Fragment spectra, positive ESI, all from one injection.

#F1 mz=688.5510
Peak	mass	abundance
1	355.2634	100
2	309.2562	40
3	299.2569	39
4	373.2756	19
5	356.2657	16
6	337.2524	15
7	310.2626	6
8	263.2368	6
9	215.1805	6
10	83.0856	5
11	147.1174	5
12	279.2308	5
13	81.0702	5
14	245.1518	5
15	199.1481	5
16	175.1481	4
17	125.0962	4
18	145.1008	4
Fragments with one fitting formula: 147.1174 C11H15+, 83.0856 C6H11+, 81.0702 C6H9+. Eluted at 555 s.

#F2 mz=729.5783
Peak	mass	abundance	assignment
1	414.3007	100	C26H40NO3+
2	339.2666	26
3	76.0396	15	C2H6NO2+
4	415.3024	15
5	321.2575	14	C24H33+
6	215.1795	12	C16H23+
7	158.0813	12	C7H12NO3+
8	161.1325	11	C12H17+
9	201.1645	6	C15H21+
10	184.8885	6
11	252.8775	5
12	149.1329	5	C11H17+
13	109.1012	5	C8H13+
14	147.1163	5	C11H15+
15	95.0858	4
16	175.1476	4
17	241.1950	4
18	133.1013	3
Ion C44H77N2O6+, likely [M+NH4]+ of C44H73NO6; structure open. Class: Steroids and steroid derivatives. Eluted at 559 s.
Possible structures for C44H73NO6 [M+NH4]+ (probability): CCCCCC=CCC=CCCCCCCCC(=O)OC1CCC2(C)C(CCC3C2CC(O)C2(C)C(C(C)CCC(=O)NCC(=O)O)CCC32)C1, p=28%; CCCCCC=CCC=CCCCCCCCC(=O)OC1CCC2(C)C(C1)CC(O)C1C2CCC2(C)C(C(C)CCC(=O)NCC(=O)O)CCC12 (in silico), p=11%; none of these, p=61%

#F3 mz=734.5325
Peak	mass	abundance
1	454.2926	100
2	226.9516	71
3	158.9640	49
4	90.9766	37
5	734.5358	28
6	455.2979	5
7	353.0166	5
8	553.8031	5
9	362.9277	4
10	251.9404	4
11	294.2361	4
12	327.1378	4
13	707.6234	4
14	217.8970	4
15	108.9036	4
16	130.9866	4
Best ion formula, uncertain: C44H73NNaO6+. This ion alone may not settle the call. Much of the strong signal is not assigned to this ion. Eluted at 559 s.

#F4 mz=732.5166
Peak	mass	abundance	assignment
1	732.5179	100	precursor
2	452.2775	16
3	98.0211	6	C2H5NNaO2+
4	60.0560	2
5	226.9520	2
6	256.7543	1
7	158.9650	1
8	187.8386	1
9	288.1662	1
10	64.9502	1
Best ion formula, uncertain: C44H71NNaO6+. Eluted at 562 s.

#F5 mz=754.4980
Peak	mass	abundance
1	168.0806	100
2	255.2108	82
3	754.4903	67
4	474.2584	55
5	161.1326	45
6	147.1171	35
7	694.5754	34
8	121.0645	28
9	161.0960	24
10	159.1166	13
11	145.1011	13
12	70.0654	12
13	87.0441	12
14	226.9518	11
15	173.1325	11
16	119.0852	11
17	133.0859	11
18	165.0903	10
Fragments with one fitting formula: 173.1325 C13H17+, 161.1326 C12H17+, 159.1166 C12H15+, 147.1171 C11H15+, 145.1011 C11H13+, 133.0859 C6H13O3+, 119.0852 C9H11+, 87.0441 C4H7O2+, 70.0654 C4H8N+. Eluted at 562 s.

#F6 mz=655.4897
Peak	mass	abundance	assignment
1	655.4898	100	precursor
2	109.1012	57	C8H13+
3	383.2433	50	C21H35O6+
4	467.3740	47	C28H51O5+
5	67.0547	35	C5H7+
6	319.2240	14	C18H32NaO3+
7	95.0856	14	C7H11+
8	60.0561	13
9	119.0852	11	C9H11+
10	81.0702	10	C6H9+
11	173.1167	10	C9H17O3+
12	375.2531	9	C23H35O4+
13	69.0700	7	C5H9+
14	83.0858	7	C6H11+
15	93.0699	7	C7H9+
16	252.7237	7
17	335.8955	6
18	305.3152	6
Best ion formula, uncertain: C39H68NaO6+. Eluted at 564 s.

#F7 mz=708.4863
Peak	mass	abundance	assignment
1	89.0597	100	C4H9O2+ from *CCOCCO
2	133.0858	55	C6H13O3+ from *CCOCCOCCO
3	57.0703	49	C4H9+ from *C(C)(C)C
4	277.2163	24	C18H29O2+ from *CCOCCOc1ccc(C(C)(C)CC(C)(C)C)cc1
5	233.1899	24	C16H25O+ from *CCOc1ccc(C(C)(C)CC(C)(C)C)cc1
6	87.0442	21	C4H7O2+
7	121.0650	18	C8H9O+
8	60.0561	17
9	177.1121	8	C8H17O4+ from *CCOCCOCCOCCO
10	147.0800	7	C10H11O+
11	165.0916	5	C10H13O2+
12	131.0700	5	C6H11O3+
13	144.1526	5
14	149.0964	5	C10H13O+
15	535.3073	4
16	111.8975	4
17	72.9742	3
[M+NH4]+ of C36H66O12, probably Octoxynol-11, CC(C)(C)CC(C)(C)c1ccc(OCCOCCOCCOCCOCCOCCOCCOCCOCCOCCOCCO)cc1. Eluted at 568 s.
Possible structures for C36H66O12 [M+NH4]+ (probability): Octoxynol-11, CC(C)(C)CC(C)(C)c1ccc(OCCOCCOCCOCCOCCOCCOCCOCCOCCOCCOCCO)cc1, p=75%; CCCCCCCCc1ccc(OCCOCCOCCOCCOCCOCCOCCOCCOCCOCCOCCO)cc1, p=3%; none of these, p=22%

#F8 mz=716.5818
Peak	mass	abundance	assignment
1	416.3155	100	C26H42NO3+
2	76.0394	57	C2H6NO2+
3	341.2837	37	C24H37O+
4	323.2726	34	C24H35+
5	135.1167	14	C10H15+
6	149.1324	12	C11H17+
7	417.3190	12
8	95.0855	9	C7H11+
9	121.1012	9	C9H13+
10	163.1480	8	C12H19+
11	213.1638	8	C16H21+
12	81.0700	8	C6H9+
13	107.0854	7	C8H11+
14	85.0648	7	C5H9O+
15	159.1167	7	C12H15+
16	161.1320	7	C12H17+
17	147.1167	6	C11H15+
18	158.0811	6	C7H12NO3+
Ion C44H78NO6+, likely [M+H]+ of C44H77NO6; structure open. Class: Steroids and steroid derivatives. Eluted at 569 s.
Possible structures for C44H77NO6 [M+H]+ (probability): CCCCCCC(O)CCCCCCCCCCC(=O)OC1CCC2(C)C(CCC3C2CCC2(C)C(C(C)CCC(=O)NCC(=O)O)CCC32)C1 (in silico), p=17%; none of these, p=83%

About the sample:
Organism or sample type: Homo sapiens
Instrument: Q Exactive
Preparation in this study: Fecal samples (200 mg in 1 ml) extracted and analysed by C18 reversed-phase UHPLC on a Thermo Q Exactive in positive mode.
Material: stool
Method: C18 RP UHPLC positive, Q Exactive
Treatment: stored in buffer
Data set: Neurogerm Core buffer-stored samples.
Accession: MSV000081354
